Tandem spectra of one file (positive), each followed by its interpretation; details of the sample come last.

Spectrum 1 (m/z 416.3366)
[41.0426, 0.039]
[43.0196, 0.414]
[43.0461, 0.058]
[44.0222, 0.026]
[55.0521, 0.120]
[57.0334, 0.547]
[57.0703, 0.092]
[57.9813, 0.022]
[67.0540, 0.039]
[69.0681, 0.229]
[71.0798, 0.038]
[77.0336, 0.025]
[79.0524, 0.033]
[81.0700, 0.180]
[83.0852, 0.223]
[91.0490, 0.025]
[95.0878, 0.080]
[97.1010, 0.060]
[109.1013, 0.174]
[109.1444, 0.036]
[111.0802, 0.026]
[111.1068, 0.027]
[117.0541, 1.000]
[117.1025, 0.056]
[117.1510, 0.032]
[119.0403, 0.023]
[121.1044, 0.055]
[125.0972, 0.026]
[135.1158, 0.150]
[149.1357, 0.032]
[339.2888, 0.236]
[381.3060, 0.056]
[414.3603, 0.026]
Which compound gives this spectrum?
Tentative composition C23H46NO5+. Observed at 3.2 min.
Peak assignments: m/z 57.0334 C3H5O+ | m/z 57.0703 C4H9+ | m/z 81.0700 C6H9+ | m/z 83.0852 C6H11+ | m/z 97.1010 C7H13+ | m/z 109.1013 C8H13+ | m/z 117.0541 C5H9O3+ | m/z 339.2888 C21H39O3+ (loss of C2H7NO2)

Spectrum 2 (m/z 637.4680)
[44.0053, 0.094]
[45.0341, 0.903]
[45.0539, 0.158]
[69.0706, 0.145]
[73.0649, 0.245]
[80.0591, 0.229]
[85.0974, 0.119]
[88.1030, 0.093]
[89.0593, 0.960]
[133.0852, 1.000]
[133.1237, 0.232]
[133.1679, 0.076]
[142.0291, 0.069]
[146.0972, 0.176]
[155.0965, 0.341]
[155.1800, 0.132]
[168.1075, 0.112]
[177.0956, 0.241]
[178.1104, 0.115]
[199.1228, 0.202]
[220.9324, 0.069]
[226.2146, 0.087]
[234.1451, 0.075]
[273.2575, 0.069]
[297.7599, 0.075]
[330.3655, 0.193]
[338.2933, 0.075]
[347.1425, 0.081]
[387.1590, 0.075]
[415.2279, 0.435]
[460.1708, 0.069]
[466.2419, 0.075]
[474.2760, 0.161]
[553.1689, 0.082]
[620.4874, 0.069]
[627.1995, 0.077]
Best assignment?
No formula scored well. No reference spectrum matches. Observed at 3.5 min.

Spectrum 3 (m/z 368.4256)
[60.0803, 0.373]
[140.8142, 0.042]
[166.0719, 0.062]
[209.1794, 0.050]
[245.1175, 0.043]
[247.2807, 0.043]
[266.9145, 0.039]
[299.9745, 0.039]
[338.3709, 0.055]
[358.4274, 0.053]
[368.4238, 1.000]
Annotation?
Candidate ion formulas, none certain: C25H54N+ 0.13. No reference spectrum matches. Observed at 3.6 min.

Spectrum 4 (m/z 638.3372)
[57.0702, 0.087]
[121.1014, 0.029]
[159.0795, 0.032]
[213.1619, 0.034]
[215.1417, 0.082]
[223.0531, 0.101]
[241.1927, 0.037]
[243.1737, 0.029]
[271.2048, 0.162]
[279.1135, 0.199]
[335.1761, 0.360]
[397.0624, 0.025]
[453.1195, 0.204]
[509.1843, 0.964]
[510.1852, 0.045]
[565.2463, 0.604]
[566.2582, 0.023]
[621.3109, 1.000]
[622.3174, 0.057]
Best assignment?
Tentative composition C33H54NO7P2+. Observed at 3.6 min.
Possible structures for C33H50O7P2 [M+NH4]+ (probability): 0.39 CC(C)(C)c1ccc(OP2OCC3(CO2)COP(=O)(Oc2ccc(C(C)(C)C)cc2C(C)(C)C)OC3)c(C(C)(C)C)c1 | 0.61 something else
Peak assignments: m/z 57.0702 C4H9+ | m/z 271.2048 C19H27O+ | m/z 279.1135 C15H20O3P+ | m/z 335.1761 C19H28O3P+ | m/z 509.1843 C25H35O7P2+ | m/z 565.2463 C29H43O7P2+ (loss of C4H11N) | m/z 621.3109 C33H51O7P2+ (loss of NH3)

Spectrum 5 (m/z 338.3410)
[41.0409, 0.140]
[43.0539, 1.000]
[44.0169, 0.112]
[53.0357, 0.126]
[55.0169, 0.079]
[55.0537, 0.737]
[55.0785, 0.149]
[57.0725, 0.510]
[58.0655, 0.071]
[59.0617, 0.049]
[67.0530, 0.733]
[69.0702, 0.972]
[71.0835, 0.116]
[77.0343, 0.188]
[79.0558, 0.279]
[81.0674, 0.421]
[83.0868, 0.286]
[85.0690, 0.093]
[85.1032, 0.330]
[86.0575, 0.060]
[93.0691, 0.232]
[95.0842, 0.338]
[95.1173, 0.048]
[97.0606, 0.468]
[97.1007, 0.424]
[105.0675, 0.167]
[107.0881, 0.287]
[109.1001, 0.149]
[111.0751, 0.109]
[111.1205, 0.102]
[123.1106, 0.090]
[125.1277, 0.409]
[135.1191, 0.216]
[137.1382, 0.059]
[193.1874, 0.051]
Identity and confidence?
No formula scored well. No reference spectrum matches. Observed at 3.7 min.

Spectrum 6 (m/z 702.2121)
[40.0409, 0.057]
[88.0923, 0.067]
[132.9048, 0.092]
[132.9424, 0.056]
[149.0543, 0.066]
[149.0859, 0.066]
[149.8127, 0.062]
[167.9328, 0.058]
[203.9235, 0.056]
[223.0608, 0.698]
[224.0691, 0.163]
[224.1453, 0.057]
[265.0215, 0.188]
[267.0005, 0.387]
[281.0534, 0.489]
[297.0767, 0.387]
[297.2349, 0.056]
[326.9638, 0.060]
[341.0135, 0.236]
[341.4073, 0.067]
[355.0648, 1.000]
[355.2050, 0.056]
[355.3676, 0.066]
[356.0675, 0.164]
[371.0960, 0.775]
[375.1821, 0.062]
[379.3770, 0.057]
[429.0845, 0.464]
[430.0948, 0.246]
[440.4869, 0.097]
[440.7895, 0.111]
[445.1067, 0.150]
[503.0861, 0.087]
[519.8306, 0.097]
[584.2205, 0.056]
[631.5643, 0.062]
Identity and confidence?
Likely siloxane background ion. Observed at 3.7 min.

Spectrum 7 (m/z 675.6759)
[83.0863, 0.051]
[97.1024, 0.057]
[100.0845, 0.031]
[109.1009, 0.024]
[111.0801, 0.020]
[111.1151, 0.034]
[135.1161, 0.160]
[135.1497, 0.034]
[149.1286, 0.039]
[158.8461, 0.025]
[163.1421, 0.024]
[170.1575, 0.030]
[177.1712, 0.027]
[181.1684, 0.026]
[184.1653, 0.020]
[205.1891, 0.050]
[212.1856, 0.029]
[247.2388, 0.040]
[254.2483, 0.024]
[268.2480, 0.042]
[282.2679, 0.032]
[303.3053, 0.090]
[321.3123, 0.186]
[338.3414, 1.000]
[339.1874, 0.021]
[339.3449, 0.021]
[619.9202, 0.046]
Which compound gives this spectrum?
The ion at 338.3414 would be the monomer if this is a proton-bound dimer. Candidate ion formulas, none certain: C44H87N2O2+ 0.08. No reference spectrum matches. Observed at 3.8 min.

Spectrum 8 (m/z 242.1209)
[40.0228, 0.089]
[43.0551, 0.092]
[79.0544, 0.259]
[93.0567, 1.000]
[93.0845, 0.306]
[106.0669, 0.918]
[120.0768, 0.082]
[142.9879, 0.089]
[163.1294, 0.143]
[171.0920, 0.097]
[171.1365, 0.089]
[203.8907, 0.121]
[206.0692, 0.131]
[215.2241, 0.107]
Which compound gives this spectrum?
No formula scored well. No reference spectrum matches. Observed at 4.2 min.

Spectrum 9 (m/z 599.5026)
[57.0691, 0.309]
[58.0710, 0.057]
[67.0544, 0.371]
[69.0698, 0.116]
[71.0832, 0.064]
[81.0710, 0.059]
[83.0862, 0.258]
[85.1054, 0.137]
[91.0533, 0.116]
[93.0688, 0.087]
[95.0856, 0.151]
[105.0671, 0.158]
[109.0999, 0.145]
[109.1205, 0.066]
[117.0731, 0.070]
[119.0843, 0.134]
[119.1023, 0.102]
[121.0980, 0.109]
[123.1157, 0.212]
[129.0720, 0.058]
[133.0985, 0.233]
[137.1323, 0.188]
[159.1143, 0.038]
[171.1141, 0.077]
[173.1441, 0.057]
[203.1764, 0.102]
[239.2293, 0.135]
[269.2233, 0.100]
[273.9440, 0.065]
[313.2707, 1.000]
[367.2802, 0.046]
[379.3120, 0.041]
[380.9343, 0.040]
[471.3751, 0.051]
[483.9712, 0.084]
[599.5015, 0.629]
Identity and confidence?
No formula scored well. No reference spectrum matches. Observed at 4.4 min.

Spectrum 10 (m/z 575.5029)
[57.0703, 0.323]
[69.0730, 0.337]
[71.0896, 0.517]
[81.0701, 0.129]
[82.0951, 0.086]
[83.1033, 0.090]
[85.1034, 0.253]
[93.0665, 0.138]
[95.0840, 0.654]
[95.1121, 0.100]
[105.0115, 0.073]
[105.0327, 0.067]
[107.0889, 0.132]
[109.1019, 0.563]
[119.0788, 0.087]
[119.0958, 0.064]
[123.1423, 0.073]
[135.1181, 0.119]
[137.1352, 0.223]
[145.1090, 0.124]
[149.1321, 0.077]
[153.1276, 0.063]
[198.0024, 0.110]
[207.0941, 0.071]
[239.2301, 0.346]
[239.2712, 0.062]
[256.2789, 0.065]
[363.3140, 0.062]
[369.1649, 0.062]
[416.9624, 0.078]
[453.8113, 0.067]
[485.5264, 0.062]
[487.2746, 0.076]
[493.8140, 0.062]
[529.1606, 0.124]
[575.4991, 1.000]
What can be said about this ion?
No formula scored well. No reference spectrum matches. Observed at 4.5 min.

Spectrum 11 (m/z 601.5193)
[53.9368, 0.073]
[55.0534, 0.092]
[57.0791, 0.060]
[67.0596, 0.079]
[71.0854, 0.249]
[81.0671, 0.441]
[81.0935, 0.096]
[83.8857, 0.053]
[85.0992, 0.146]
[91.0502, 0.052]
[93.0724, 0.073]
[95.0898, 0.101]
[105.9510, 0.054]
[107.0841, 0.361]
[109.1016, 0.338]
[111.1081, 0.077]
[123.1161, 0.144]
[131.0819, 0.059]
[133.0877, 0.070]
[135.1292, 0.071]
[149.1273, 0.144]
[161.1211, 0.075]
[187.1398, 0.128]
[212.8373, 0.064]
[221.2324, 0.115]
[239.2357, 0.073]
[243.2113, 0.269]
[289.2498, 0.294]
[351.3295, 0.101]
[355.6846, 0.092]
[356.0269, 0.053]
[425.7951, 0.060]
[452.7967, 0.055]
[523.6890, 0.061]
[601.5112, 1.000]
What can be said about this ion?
No formula scored well. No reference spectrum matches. Observed at 4.7 min.

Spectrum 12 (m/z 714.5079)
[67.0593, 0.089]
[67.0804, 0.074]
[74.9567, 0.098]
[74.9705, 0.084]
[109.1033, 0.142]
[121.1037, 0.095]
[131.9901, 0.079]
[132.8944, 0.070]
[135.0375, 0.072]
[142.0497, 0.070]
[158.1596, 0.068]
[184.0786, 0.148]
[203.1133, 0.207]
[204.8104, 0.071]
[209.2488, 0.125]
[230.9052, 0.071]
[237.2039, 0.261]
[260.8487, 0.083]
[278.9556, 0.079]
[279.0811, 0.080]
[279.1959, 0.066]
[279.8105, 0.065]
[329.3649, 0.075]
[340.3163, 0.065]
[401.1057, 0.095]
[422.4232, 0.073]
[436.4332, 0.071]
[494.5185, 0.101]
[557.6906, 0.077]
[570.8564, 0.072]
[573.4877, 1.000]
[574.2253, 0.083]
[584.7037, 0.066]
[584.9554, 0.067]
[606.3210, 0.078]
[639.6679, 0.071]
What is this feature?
Tentative composition C39H73NO8P+. Observed at 4.8 min.
Peak assignments: m/z 142.0497 C6H8NO3+ | m/z 279.1959 C17H27O3+ | m/z 573.4877 C37H65O4+

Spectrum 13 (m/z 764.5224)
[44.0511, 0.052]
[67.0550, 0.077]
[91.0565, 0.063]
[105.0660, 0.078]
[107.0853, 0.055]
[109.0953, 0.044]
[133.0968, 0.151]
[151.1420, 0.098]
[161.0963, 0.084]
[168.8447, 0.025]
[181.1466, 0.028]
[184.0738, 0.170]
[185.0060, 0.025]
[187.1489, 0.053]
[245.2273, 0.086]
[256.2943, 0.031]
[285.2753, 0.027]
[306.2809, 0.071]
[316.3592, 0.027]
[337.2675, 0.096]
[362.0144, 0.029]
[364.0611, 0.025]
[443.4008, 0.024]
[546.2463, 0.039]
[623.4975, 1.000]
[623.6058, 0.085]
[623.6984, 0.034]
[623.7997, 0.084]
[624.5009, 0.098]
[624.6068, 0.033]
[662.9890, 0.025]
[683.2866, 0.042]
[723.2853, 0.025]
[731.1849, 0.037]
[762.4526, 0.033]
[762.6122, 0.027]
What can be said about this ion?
Tentative composition C43H75NO8P+. Observed at 4.8 min.

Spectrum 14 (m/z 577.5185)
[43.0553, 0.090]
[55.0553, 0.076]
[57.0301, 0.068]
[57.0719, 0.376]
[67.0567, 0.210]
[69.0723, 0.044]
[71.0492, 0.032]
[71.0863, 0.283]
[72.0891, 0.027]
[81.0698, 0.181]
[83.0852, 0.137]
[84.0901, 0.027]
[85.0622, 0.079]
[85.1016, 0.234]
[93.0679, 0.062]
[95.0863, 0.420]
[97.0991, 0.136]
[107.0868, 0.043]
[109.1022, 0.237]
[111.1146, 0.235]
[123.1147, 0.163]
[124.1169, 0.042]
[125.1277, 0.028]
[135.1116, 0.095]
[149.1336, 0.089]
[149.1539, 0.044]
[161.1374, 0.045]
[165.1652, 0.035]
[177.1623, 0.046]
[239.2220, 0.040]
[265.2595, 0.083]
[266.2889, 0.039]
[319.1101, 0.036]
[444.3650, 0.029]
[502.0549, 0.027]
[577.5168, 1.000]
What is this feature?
Tentative composition C37H69O4+. This spectrum alone may not be enough to confirm it. Observed at 4.9 min.

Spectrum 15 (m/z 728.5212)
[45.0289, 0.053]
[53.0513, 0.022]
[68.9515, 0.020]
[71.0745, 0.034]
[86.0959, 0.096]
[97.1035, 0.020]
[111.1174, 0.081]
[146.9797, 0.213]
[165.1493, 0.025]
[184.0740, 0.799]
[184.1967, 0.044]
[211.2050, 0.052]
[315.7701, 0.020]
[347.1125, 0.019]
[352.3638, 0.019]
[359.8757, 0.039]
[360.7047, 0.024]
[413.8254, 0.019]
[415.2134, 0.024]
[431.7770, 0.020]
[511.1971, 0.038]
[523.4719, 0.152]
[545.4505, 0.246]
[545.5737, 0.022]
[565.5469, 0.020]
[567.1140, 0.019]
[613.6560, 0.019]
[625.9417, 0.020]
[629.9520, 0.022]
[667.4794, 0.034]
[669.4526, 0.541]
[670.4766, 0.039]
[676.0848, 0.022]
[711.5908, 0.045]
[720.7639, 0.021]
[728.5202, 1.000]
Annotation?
Tentative composition C38H76NNaO8P+. Observed at 4.9 min.
Peak assignments: m/z 86.0959 C5H12N+ | m/z 111.1174 C8H15+ | m/z 211.2050 C14H27O+ | m/z 523.4719 C33H63O4+ | m/z 670.4766 C35H70NNaO7P+ (loss of C3H6O) | m/z 728.5202 precursor

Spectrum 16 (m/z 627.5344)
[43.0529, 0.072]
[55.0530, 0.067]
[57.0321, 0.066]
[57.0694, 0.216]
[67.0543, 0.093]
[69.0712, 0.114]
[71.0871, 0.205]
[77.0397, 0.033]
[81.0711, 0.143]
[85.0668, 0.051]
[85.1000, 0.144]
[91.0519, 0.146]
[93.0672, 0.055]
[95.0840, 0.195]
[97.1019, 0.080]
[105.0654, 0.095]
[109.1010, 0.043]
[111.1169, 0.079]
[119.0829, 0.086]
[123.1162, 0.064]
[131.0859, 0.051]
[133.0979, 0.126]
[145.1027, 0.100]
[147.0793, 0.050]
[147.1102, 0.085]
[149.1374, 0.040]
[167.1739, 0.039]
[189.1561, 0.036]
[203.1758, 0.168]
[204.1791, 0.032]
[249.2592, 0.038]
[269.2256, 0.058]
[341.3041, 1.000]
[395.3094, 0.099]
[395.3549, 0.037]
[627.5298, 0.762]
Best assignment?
No formula scored well. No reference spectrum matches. Observed at 5.0 min.

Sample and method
Method: Q-TOF LC-MS/MS positive mode
Run type: pooled QC
Dataset: Metabolomics Workbench ST000331 - GNPS - Effects of Zinc on GI tract metabolites (Part 2: Prostate)
Tags: Metabolomics Workbench, ST000331, Metabolomics
Accession: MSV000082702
